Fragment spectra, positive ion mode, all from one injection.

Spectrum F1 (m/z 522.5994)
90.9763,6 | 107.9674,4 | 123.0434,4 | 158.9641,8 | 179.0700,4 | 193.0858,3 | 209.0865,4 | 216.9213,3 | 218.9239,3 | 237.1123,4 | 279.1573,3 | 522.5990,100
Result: Best ion formula, uncertain: C36H76N+. RT 12.1 min.

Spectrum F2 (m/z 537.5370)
281.2958,14 <C18H37N2+> | 282.2807,100 <C18H36NO+> | 283.2841,22 | 299.3063,20 <C18H39N2O+>
Result: [M+H]+ of C34H68N2O2; a weak lead is N-[2-(hexadecanoylamino)ethyl]hexadecanamide, CCCCCCCCCCCCCCCC(=O)NCCNC(=O)CCCCCCCCCCCCCCC or something close to it. Class: Fatty Acyls. (p = 0.68). RT 11.6 min.
Structure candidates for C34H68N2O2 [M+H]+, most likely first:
- N-[2-(hexadecanoylamino)ethyl]hexadecanamide, CCCCCCCCCCCCCCCC(=O)NCCNC(=O)CCCCCCCCCCCCCCC 68%
- not listed 32%

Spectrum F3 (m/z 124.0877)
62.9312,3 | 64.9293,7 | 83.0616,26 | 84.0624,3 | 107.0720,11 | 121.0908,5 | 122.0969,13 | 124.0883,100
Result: The ion is C6H10N3+. This scan alone may not settle the call. RT 12.2 min.

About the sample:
Sample origin: Acinonyx jubatus
Acquired on: maXis
Health: healthy
Material: feces
Treatment: original diet (Special Beef)
Method: C18 positive ESI maXis
Title: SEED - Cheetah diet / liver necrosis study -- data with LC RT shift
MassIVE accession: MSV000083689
